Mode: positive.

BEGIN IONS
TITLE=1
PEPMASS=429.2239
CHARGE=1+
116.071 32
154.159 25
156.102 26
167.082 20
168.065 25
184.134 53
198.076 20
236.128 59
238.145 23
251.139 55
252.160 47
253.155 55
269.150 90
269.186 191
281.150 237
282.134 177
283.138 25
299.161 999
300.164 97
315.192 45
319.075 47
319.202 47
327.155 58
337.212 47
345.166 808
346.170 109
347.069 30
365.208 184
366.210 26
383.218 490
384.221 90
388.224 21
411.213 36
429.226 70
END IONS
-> Ion C20H33N2O8+, likely [M+H]+ of C20H32N2O8; structure open. Likely class: Carboxylic acids and derivatives. It comes off at 3.3 min.
Peak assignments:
184.134 C10H18NO2+
236.128 C13H18NO3+
251.139 C13H19N2O3+
252.160 C14H22NO3+
253.155 C13H21N2O3+
269.150 C13H21N2O4+
269.186 C14H25N2O3+
281.150 C14H21N2O4+
282.134 C14H20NO5+
299.161 C14H23N2O5+
315.192 C15H27N2O5+
319.202 C18H27N2O3+
327.155 C15H23N2O6+
337.212 C18H29N2O4+
345.166 C15H25N2O7+
365.208 C19H29N2O5+
383.218 C19H31N2O6+
429.226 C20H33N2O8+ (precursor)

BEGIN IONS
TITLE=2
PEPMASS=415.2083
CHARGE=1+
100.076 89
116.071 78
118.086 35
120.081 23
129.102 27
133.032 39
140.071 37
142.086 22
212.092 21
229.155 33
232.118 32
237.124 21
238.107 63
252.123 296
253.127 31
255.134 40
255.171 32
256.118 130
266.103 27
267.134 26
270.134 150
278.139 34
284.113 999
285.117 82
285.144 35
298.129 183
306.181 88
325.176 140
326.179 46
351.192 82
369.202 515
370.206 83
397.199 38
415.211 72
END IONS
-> Ion C19H31N2O8+, likely [M+H]+ of C19H30N2O8; structure open. It comes off at 3.2 min.
Peak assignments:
100.076 C5H10NO+
116.071 C5H10NO2+
238.107 C12H16NO4+
252.123 C13H18NO4+
255.134 C12H19N2O4+
256.118 C12H18NO5+
270.134 C13H20NO5+
284.113 C13H18NO6+
298.129 C14H20NO6+
325.176 C16H25N2O5+
351.192 C18H27N2O5+
369.202 C18H29N2O6+
415.211 C19H31N2O8+ (precursor)

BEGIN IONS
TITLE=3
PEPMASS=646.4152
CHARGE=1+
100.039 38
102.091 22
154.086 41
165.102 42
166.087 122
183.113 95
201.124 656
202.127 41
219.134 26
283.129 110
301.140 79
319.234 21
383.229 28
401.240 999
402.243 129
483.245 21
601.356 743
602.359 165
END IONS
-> Ion C29H56N7O9+, likely [M+H]+ of C29H55N7O9; structure open. It comes off at 2.9 min.
Peak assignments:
154.086 C8H12NO2+
165.102 C9H13N2O+
166.087 C9H12NO2+
183.113 C9H15N2O2+
201.124 C9H17N2O3+
283.129 C13H19N2O5+
401.240 C18H33N4O6+
601.356 C27H49N6O9+

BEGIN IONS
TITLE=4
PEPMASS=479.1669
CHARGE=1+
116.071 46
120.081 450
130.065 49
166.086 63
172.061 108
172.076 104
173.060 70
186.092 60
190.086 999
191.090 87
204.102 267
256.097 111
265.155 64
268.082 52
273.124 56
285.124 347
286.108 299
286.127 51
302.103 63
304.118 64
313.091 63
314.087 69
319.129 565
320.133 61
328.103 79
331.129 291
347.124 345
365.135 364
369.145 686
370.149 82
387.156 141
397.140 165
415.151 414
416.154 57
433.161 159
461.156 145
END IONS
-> Mass differences fit H2O to 461.156, CH2O2 to 433.161, CH2O2 + H2O to 415.151, C5H8O4 to 347.124. Tentative formulas, best first: C22H27N2O10+ (97% of fragment height); C23H31N2O5S2+ (100% of fragment height). If right, neutral C22H26N2O10, [M+H]+. Under C22H27N2O10+: assigned ions: 461.156 C22H25N2O9+, 433.161 C21H25N2O8+, 415.151 C21H23N2O7+, 397.140 C21H21N2O6+, 387.156 C20H23N2O6+, 369.145 C20H21N2O5+, 365.135 C17H21N2O7+, 347.124 C17H19N2O6+, 331.129 C17H19N2O5+, 328.103 C14H18NO8+, 319.129 C16H19N2O5+, 314.087 C13H16NO8+, 313.091 C14H17O8+, 304.118 C16H18NO5+, 302.103 C16H16NO5+, 286.108 C16H16NO4+, 285.124 C16H17N2O3+, 273.124 C15H17N2O3+, 268.082 C12H14NO6+, 265.155 C14H21N2O3+, 256.097 C15H14NO3+, 204.102 C12H14NO2+, 190.086 C11H12NO2+, 186.092 C12H12NO+, 173.060 C11H9O2+, 172.076 C11H10NO+, 172.061 C7H10NO4+, 166.086 C9H12NO2+, 130.065 C9H8N+, 120.081 C8H10N+, 116.071 C5H10NO2+. It comes off at 3.2 min.

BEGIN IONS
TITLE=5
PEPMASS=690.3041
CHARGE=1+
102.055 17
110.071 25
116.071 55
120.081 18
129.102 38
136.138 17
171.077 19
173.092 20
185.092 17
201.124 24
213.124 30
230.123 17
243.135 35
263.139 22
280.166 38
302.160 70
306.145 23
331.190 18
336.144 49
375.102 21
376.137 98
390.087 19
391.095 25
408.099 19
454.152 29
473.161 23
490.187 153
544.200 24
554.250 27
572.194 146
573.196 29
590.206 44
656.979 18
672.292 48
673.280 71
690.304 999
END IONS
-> Tentative formulas, best first: C33H43F3N7O4S+ (100% of fragment height). If right, neutral C33H42F3N7O4S, [M+H]+. Under C33H43F3N7O4S+: main product ions: 673.280 C33H40F3N6O4S+, 672.292 C33H41F3N7O3S+, 590.206 C28H31F3N5O4S+, 572.194 C28H29F3N5O3S+, 230.123 C6H15F3N5O+, 201.124 C9H17N2O3+, 173.092 C7H13N2O3+, 129.102 C6H13N2O+, 120.081 C8H10N+, 116.071 C5H10NO2+, 110.071 C5H8N3+, 102.055 C4H8NO2+. It comes off at 3.0 min.

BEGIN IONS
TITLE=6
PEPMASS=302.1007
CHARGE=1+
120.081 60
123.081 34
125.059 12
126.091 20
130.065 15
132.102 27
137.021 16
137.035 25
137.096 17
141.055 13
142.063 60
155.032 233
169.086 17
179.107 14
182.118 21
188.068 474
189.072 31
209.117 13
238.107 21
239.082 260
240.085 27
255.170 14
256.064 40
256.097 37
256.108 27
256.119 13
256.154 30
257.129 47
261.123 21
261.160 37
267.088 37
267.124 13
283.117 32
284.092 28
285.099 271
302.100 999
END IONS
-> Ion C14H17NNaO5+, likely [M+Na]+ of C14H17NO5; structure open. Likely class: Carboxylic acids and derivatives. A better scan would help confirm this. It comes off at 3.4 min.
Peak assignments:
120.081 C8H10N+
123.081 C8H11O+
126.091 C7H12NO+
132.102 C6H14NO2+
142.063 C8H9NNa+
155.032 C5H8NaO4+
182.118 C10H16NO2+
188.068 C9H11NNaO2+
238.107 C12H16NO4+
302.100 C14H17NNaO5+ (precursor)

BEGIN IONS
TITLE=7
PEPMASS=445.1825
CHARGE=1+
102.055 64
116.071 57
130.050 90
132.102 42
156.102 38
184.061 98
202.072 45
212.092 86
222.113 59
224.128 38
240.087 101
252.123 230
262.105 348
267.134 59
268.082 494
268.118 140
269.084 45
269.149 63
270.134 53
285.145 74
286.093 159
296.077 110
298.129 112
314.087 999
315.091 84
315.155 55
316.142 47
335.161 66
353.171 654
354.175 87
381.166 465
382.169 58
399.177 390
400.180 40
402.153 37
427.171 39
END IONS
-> Ion C19H29N2O10+, likely [M+H]+ of C19H28N2O10; structure open. Likely class: Carboxylic acids and derivatives. A better scan would help confirm this. It comes off at 3.0 min.
Peak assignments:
102.055 C4H8NO2+
116.071 C5H10NO2+
130.050 C5H8NO3+
132.102 C6H14NO2+
184.061 C8H10NO4+
202.072 C8H12NO5+
212.092 C10H14NO4+
222.113 C12H16NO3+
240.087 C11H14NO5+
252.123 C13H18NO4+
267.134 C13H19N2O4+
268.082 C12H14NO6+
268.118 C13H18NO5+
269.149 C13H21N2O4+
270.134 C13H20NO5+
285.145 C13H21N2O5+
286.093 C12H16NO7+
296.077 C13H14NO7+
298.129 C14H20NO6+
314.087 C13H16NO8+
315.155 C14H23N2O6+
335.161 C17H23N2O5+
353.171 C17H25N2O6+
381.166 C18H25N2O7+
399.177 C18H27N2O8+

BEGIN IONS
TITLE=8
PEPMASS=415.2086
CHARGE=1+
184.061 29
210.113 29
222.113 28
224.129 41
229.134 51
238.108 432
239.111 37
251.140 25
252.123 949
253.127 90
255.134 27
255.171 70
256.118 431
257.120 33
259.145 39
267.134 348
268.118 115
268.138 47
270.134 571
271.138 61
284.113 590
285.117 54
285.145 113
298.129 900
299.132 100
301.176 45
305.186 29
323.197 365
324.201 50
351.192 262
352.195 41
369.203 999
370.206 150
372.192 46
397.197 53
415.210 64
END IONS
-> Ion C19H31N2O8+, likely [M+H]+ of C19H30N2O8; structure open. It comes off at 3.6 min.
Peak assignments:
224.129 C12H18NO3+
238.108 C12H16NO4+
252.123 C13H18NO4+
255.171 C13H23N2O3+
256.118 C12H18NO5+
267.134 C13H19N2O4+
268.118 C13H18NO5+
270.134 C13H20NO5+
284.113 C13H18NO6+
285.145 C13H21N2O5+
298.129 C14H20NO6+
301.176 C14H25N2O5+
323.197 C17H27N2O4+
351.192 C18H27N2O5+
369.203 C18H29N2O6+
397.197 C19H29N2O7+
415.210 C19H31N2O8+ (precursor)

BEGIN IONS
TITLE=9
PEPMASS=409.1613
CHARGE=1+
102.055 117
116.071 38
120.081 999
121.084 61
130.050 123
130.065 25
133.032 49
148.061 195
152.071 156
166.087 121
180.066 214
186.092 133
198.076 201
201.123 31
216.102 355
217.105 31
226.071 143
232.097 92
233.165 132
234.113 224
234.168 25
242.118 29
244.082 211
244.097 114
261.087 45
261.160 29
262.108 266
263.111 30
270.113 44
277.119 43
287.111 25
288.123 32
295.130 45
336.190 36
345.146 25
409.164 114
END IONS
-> Tentatively O=C(O)CCCC(=O)NC(CCC(=O)O)C(=O)NC(Cc1ccccc1)C(=O)O or a related isomer (C19H24N2O8, [M+H]+). Likely class: Carboxylic acids and derivatives. It comes off at 3.1 min.
Ranked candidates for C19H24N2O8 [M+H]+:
O=C(O)CCCC(=O)NC(CCC(=O)O)C(=O)NC(Cc1ccccc1)C(=O)O: 0.33
not listed: 0.67
Peak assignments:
102.055 C4H8NO2+
120.081 C8H10N+
130.050 C5H8NO3+
148.061 C5H10NO4+
152.071 C8H10NO2+
166.087 C9H12NO2+
180.066 C9H10NO3+
186.092 C12H12NO+
198.076 C9H12NO4+
216.102 C13H14NO2+
226.071 C10H12NO5+
232.097 C13H14NO3+
233.165 C14H21N2O+
234.113 C13H16NO3+
244.082 C10H14NO6+
244.097 C14H14NO3+
261.087 C13H13N2O4+
262.108 C14H16NO4+
270.113 C16H16NO3+
277.119 C14H17N2O4+
409.164 C19H25N2O8+ (precursor)

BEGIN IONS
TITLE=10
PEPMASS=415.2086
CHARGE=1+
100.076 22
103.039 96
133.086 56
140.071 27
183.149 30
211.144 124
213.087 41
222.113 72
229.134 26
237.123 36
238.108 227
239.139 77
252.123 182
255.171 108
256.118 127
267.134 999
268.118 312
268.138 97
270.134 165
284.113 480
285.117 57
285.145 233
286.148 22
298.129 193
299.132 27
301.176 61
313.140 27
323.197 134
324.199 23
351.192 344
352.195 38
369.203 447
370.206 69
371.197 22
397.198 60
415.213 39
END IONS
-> Ion C19H31N2O8+, likely [M+H]+ of C19H30N2O8; structure open. It comes off at 3.5 min.
Peak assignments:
103.039 C4H7O3+
133.086 C6H13O3+
211.144 C11H19N2O2+
213.087 C9H13N2O4+
222.113 C12H16NO3+
238.108 C12H16NO4+
239.139 C12H19N2O3+
252.123 C13H18NO4+
255.171 C13H23N2O3+
256.118 C12H18NO5+
267.134 C13H19N2O4+
268.118 C13H18NO5+
270.134 C13H20NO5+
284.113 C13H18NO6+
285.145 C13H21N2O5+
298.129 C14H20NO6+
301.176 C14H25N2O5+
323.197 C17H27N2O4+
351.192 C18H27N2O5+
369.203 C18H29N2O6+
397.198 C19H29N2O7+
415.213 C19H31N2O8+ (precursor)

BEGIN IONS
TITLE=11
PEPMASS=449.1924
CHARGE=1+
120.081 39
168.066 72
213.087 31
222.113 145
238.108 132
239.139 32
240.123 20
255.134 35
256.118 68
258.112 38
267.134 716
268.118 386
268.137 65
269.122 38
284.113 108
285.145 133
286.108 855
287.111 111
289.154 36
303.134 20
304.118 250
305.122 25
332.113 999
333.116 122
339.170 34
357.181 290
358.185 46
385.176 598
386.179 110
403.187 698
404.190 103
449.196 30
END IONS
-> Ion C22H29N2O8+, likely [M+H]+ of C22H28N2O8; structure open. Likely class: Carboxylic acids and derivatives. It comes off at 3.9 min.
Peak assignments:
168.066 C8H10NO3+
222.113 C12H16NO3+
238.108 C12H16NO4+
256.118 C12H18NO5+
267.134 C13H19N2O4+
268.118 C13H18NO5+
284.113 C13H18NO6+
285.145 C13H21N2O5+
286.108 C16H16NO4+
304.118 C16H18NO5+
332.113 C17H18NO6+
357.181 C20H25N2O4+
385.176 C21H25N2O5+
403.187 C21H27N2O6+
449.196 C22H29N2O8+ (precursor)

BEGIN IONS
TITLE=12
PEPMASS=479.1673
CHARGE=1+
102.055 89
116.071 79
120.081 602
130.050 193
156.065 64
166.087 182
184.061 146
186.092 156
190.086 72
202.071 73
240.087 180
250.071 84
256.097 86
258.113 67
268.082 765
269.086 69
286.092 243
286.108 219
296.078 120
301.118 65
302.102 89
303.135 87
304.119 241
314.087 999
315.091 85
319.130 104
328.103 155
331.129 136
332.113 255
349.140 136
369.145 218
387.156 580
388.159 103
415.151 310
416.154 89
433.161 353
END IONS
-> Mass differences fit CH2O2 to 433.161, CH2O2 + H2O to 415.151. Tentative formulas, best first: C22H27N2O10+ (100% of fragment height); C23H31N2O5S2+ (100% of fragment height). Under C22H27N2O10+: assigned ions: 433.161 C21H25N2O8+, 415.151 C21H23N2O7+, 387.156 C20H23N2O6+, 369.145 C20H21N2O5+, 349.140 C17H21N2O6+, 332.113 C17H18NO6+, 331.129 C17H19N2O5+, 328.103 C14H18NO8+, 319.130 C16H19N2O5+, 314.087 C13H16NO8+, 304.119 C16H18NO5+, 303.135 C16H19N2O4+, 302.102 C16H16NO5+, 301.118 C16H17N2O4+, 296.078 C13H14NO7+, 286.108 C16H16NO4+, 286.092 C12H16NO7+, 268.082 C12H14NO6+, 258.113 C15H16NO3+, 256.097 C15H14NO3+, 250.071 C12H12NO5+, 240.087 C11H14NO5+, 202.071 C8H12NO5+, 190.086 C11H12NO2+, 186.092 C12H12NO+, 184.061 C8H10NO4+, 166.087 C9H12NO2+, 156.065 C7H10NO3+, 130.050 C5H8NO3+, 120.081 C8H10N+, 116.071 C5H10NO2+, 102.055 C4H8NO2+. It comes off at 3.1 min.

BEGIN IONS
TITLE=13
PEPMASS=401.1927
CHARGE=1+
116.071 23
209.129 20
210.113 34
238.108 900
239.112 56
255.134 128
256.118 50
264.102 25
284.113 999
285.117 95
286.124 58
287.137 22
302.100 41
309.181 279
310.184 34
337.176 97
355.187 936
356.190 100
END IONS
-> Tentative composition C18H29N2O8+. A better scan would help confirm this. It comes off at 3.6 min.
Peak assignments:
238.108 C12H16NO4+
255.134 C12H19N2O4+
256.118 C12H18NO5+
284.113 C13H18NO6+
309.181 C16H25N2O4+
337.176 C17H25N2O5+
355.187 C17H27N2O6+

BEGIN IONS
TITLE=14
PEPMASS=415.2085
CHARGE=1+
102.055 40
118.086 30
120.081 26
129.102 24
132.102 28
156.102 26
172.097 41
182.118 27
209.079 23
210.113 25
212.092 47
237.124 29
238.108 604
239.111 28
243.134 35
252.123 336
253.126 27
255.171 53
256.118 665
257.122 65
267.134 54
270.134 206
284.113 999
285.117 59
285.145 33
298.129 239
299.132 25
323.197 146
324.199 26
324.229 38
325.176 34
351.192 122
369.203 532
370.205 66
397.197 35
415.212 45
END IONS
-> Ion C19H31N2O8+, likely [M+H]+ of C19H30N2O8; structure open. It comes off at 3.7 min.
Peak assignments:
102.055 C4H8NO2+
172.097 C8H14NO3+
212.092 C10H14NO4+
238.108 C12H16NO4+
252.123 C13H18NO4+
255.171 C13H23N2O3+
256.118 C12H18NO5+
267.134 C13H19N2O4+
270.134 C13H20NO5+
284.113 C13H18NO6+
298.129 C14H20NO6+
323.197 C17H27N2O4+
351.192 C18H27N2O5+
369.203 C18H29N2O6+
415.212 C19H31N2O8+ (precursor)

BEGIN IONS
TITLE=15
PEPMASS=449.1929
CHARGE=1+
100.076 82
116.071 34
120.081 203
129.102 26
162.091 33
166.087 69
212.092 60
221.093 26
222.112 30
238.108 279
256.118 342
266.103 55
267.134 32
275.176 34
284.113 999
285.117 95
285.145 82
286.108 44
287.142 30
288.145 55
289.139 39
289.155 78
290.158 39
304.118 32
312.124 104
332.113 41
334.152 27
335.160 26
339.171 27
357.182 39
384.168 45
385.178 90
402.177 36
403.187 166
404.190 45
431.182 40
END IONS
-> Ion C22H29N2O8+, likely [M+H]+ of C22H28N2O8; structure open. Likely class: Carboxylic acids and derivatives. It comes off at 3.6 min.
Peak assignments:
100.076 C5H10NO+
120.081 C8H10N+
166.087 C9H12NO2+
212.092 C10H14NO4+
238.108 C12H16NO4+
256.118 C12H18NO5+
266.103 C13H16NO5+
284.113 C13H18NO6+
285.145 C13H21N2O5+
286.108 C16H16NO4+
288.145 C13H22NO6+
289.155 C16H21N2O3+
312.124 C18H18NO4+
332.113 C17H18NO6+
403.187 C21H27N2O6+
431.182 C22H27N2O7+

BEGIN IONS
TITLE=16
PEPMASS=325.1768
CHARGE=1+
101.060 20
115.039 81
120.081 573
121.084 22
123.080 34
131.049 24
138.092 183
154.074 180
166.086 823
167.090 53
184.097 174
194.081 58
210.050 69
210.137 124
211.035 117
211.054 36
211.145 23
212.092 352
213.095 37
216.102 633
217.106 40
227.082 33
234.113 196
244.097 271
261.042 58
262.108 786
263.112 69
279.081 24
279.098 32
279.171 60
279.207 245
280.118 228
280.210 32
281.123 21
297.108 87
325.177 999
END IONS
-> Tentative composition C16H25N2O5+. It comes off at 3.3 min.
Peak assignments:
115.039 C5H7O3+
120.081 C8H10N+
123.080 C8H11O+
138.092 C8H12NO+
154.074 C7H10N2O2+•
166.086 C9H12NO2+
184.097 C9H14NO3+
194.081 C10H12NO3+
210.137 C11H18N2O2+•
211.035 C8H7N2O5+
212.092 C10H14NO4+
216.102 C13H14NO2+
234.113 C13H16NO3+
244.097 C14H14NO3+
262.108 C14H16NO4+
279.171 C15H23N2O3+
280.118 C14H18NO5+
325.177 C16H25N2O5+ (precursor)

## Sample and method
Source: Streptomyces sp. OK228
Acquired on: Q Exactive
Study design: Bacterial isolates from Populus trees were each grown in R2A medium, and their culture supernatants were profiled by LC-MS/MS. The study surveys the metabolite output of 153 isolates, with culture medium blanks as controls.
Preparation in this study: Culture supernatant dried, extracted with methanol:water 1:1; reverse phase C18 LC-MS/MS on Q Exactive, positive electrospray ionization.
Material: culture supernatant
Method: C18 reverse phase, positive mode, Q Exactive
Strain: Streptomyces sp. OK228
Extract: methanol-water (1:1)
Medium: R2A
Study: Populus trees 153 microbial isolates
